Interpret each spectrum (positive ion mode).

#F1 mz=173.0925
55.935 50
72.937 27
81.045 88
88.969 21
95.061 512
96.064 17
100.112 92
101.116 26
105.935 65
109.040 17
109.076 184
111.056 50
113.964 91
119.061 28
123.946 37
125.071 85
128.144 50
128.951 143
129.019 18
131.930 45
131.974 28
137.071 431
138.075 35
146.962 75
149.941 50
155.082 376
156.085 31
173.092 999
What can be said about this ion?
Tentatively 4-(1H-imidazol-5-yl)butane-1,2,3-triol, OCC(O)C(O)Cc1cnc[nH]1 (C7H12N2O3, [M+H]+). Estimated probability 0.60. tR 16 s.
Ranked candidates for C7H12N2O3 [M+H]+: 4-(1H-imidazol-5-yl)butane-1,2,3-triol, OCC(O)C(O)Cc1cnc[nH]1: 60%; none of these: 40%
Peak assignments: 81.045 = C4H5N2+ loss of C3H8O3; 95.061 = C5H7N2+ loss of C2H6O3; 109.076 = C6H9N2+ loss of CH2O2 + H2O; 111.056 = C5H7N2O+ loss of C2H6O2; 119.061 = C7H7N2+ loss of 3 H2O; 125.071 = C6H9N2O+ loss of CH4O2; 137.071 = C7H9N2O+ loss of 2 H2O; 155.082 = C7H11N2O2+ loss of H2O; 173.092 = C7H13N2O3+ (precursor)

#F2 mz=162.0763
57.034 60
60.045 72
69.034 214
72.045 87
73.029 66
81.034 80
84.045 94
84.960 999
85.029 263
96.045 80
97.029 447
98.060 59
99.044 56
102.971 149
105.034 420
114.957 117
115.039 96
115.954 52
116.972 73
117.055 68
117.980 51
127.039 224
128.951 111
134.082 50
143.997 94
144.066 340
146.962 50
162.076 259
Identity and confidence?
Composition C6H12NO4+; not identified further. Some main peaks are unassigned, so the spectrum may be mixed. tR 18 s.

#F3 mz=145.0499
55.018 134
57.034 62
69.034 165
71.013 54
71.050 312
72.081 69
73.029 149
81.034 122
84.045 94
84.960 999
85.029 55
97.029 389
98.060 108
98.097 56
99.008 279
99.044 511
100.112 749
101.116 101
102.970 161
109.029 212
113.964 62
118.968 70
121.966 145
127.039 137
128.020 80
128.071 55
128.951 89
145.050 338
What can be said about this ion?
Composition C6H9O4+; not identified further. Estimated probability 1.00. tR 19 s.
Peak assignments: 55.018 = C3H3O+ loss of C3H6O3; 57.034 = C3H5O+ loss of C3H4O3; 69.034 = C4H5O+ loss of C2H4O3; 71.013 = C3H3O2+ loss of C3H6O2; 71.050 = C4H7O+ loss of C2H2O3; 73.029 = C3H5O2+ loss of C3H4O2; 81.034 = C5H5O+ loss of CH2O2 + H2O; 85.029 = C4H5O2+ loss of C2H4O2; 97.029 = C5H5O2+ loss of CH4O2; 99.008 = C4H3O3+ loss of C2H6O; 99.044 = C5H7O2+ loss of CH2O2; 109.029 = C6H5O2+ loss of 2 H2O; 127.039 = C6H7O3+ loss of H2O; 145.050 = C6H9O4+ (precursor)

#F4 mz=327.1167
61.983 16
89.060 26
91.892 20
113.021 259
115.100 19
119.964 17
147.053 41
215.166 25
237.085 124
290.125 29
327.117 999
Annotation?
Best ion formula, uncertain: C12H20N2NaO7+. Estimated probability 0.68. tR 19 s.
Ranked candidates for C12H20N2O7 [M+Na]+: OCC(O)C(O)Cc1cncc(C(O)C(O)C(O)CO)n1: 46%; Deoxyfructosazine, OCC(O)C(O)Cc1cnc(C(O)C(O)C(O)CO)cn1: 9%; none of these: 45%
Peak assignments: 89.060 = C4H9O2+; 113.021 = C3H6NaO3+; 147.053 = C6H8N2NaO+ loss of C6H12O6; 237.085 = C9H14N2NaO4+ loss of C3H6O3; 290.125 = C12H20NO7+ loss of NNa; 327.117 = C12H20N2NaO7+ (precursor)

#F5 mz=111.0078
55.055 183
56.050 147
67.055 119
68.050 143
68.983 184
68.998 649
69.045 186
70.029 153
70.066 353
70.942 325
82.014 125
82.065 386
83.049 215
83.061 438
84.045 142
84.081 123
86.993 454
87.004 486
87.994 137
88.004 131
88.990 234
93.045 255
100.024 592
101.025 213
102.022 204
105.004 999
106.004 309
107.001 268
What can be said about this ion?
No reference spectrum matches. No formula scored well. Precursor loses C2H2O to 68.998. tR 21 s.

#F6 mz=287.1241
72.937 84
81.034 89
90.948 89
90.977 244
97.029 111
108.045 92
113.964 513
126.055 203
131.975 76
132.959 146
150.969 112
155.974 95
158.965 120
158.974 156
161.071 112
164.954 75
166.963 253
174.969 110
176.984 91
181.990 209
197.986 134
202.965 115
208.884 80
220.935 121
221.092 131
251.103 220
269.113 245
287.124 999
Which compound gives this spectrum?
Composition C12H19N2O6+; not identified further. This ion alone may not settle the call. Some main peaks are unassigned, so the spectrum may be mixed. tR 22 s.

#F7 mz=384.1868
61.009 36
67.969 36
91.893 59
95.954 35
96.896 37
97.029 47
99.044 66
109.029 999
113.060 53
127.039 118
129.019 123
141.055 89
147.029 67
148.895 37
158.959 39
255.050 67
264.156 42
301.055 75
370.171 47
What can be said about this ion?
Best ion formula, uncertain: C15H30NO10+. Estimated probability 0.83. tR 22 s.
Ranked candidates: COCOC1C(OC)OC(COC(C)=O)C(OC(C)=O)C1OCOC as [M+NH4]+: 35%; CC(C)OC1OC(COC(=O)CC(C)(O)CC(=O)O)C(O)C(O)C1O as [M+NH4]+: 6%; CC(C)NC1OC(CO)C(OC2OC(CO)C(O)C(O)C2O)C(O)C1O as [M+H]+: 3%; none of these: 56%
Peak assignments: 97.029 = C5H5O2+; 99.044 = C5H7O2+; 109.029 = C6H5O2+; 113.060 = C6H9O2+; 127.039 = C6H7O3+; 129.019 = C5H5O4+; 141.055 = C7H9O3+; 147.029 = C5H7O5+; 370.171 = C14H28NO10+ loss of CH2

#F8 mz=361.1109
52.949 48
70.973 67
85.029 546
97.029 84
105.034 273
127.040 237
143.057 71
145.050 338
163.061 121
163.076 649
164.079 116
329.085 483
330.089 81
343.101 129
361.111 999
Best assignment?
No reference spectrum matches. Tentative formulas, best first: C13H22NaO10+ (score 0.57, explains 78%); C19H21O5S+ (score 0.41, explains 78%). If right, neutral C13H22O10, [M+Na]+. Assuming C13H22NaO10+: assigned ions: 343.101 C13H20NaO9+, 329.085 C12H18NaO9+, 163.076 C10H11O2+, 163.061 C6H11O5+, 145.050 C6H9O4+, 127.040 C6H7O3+, 105.034 C7H5O+, 97.029 C5H5O2+, 85.029 C4H5O2+. Precursor loses H2O to 343.101, CH4O to 329.085. tR 22 s.

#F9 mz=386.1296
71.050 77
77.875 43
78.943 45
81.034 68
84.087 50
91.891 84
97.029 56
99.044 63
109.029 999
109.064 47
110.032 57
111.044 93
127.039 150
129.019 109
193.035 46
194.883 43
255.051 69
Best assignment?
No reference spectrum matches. Tentative formulas, best first: C13H24NO12+ (score 0.85, explains 73%). Assuming C13H24NO12+: fragments: 255.051 C11H11O7+, 193.035 C6H9O7+, 129.019 C5H5O4+, 127.039 C6H7O3+, 111.044 C6H7O2+, 109.064 C7H9O+, 109.029 C6H5O2+, 99.044 C5H7O2+, 97.029 C5H5O2+, 81.034 C5H5O+, 71.050 C4H7O+. tR 24 s.

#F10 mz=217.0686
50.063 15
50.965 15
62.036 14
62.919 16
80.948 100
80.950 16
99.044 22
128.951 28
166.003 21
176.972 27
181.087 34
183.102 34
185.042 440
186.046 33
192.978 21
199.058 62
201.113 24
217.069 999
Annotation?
Likely formula C7H14O6 ([M+Na]+, ion C7H14NaO6+). Estimated probability 0.79. tR 27 s.
Ranked candidates for C7H14O6 [M+Na]+: Methyl beta-galactoside, COC1OC(CO)C(O)C(O)C1O: 21%; 3-O-Methyl-Beta-Glucopyranose, COC1C(O)C(O)OC(CO)C1O: 3%; none of these: 76%
Peak assignments: 99.044 = C5H7O2+ loss of C2H7NaO4; 185.042 = C6H10NaO5+ loss of CH4O; 199.058 = C7H12NaO5+ loss of H2O; 217.069 = C7H14NaO6+ (precursor)

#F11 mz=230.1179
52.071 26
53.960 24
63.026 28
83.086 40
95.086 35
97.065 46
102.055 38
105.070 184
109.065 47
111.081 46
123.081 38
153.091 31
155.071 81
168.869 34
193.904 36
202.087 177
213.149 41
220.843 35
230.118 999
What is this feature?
Likely formula C14H15NO2 ([M+H]+, ion C14H16NO2+). Estimated probability 0.72. tR 163 s.
Peak assignments: 83.086 = C6H11+ loss of C8H5NO2; 95.086 = C7H11+ loss of C7H5NO2; 97.065 = C6H9O+ loss of C8H7NO; 102.055 = C4H8NO2+ loss of C10H8; 105.070 = C8H9+ loss of C6H7NO2; 109.065 = C7H9O+ loss of C7H7NO; 111.081 = C7H11O+ loss of C7H5NO; 123.081 = C8H11O+ loss of C6H5NO; 153.091 = C9H13O2+ loss of C5H3N; 202.087 = C12H12NO2+ loss of C2H4; 230.118 = C14H16NO2+ (precursor)

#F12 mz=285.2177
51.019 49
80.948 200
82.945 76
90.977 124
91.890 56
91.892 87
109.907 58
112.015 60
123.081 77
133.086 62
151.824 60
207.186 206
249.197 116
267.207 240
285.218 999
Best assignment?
Likely formula C15H28N2O3 ([M+H]+, ion C15H29N2O3+). tR 190 s.

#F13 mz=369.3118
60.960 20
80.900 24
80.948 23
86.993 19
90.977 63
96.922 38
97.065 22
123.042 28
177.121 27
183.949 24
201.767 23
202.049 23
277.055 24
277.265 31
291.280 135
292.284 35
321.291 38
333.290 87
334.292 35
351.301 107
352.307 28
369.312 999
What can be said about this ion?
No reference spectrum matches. Tentative formulas, best first: C21H41N2O3+ (score 0.87, explains 39%). If right, neutral C21H40N2O3, [M+H]+. Assuming C21H41N2O3+: peaks explained: 351.301 C21H39N2O2+, 333.290 C21H37N2O+, 321.291 C20H37N2O+, 291.280 C19H35N2+, 277.265 C18H33N2+, 97.065 C6H9O+. Precursor loses H2O to 351.301, 2 H2O to 333.290. tR 277 s.

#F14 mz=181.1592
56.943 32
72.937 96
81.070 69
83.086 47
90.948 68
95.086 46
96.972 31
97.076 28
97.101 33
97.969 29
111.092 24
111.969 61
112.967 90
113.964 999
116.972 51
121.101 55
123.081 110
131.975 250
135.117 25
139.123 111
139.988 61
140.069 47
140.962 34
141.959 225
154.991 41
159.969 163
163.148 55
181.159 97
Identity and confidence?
Best ion formula, uncertain: C12H21O+. This ion alone may not settle the call. Some main peaks are unassigned, so the spectrum may be mixed. tR 418 s.

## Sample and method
MS platform: Q Exactive
Study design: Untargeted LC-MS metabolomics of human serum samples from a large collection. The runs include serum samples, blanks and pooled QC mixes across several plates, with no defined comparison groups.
Sample: run type: blank
Project: U19 T1000 Serum Untargeted Metabolomics
Tags: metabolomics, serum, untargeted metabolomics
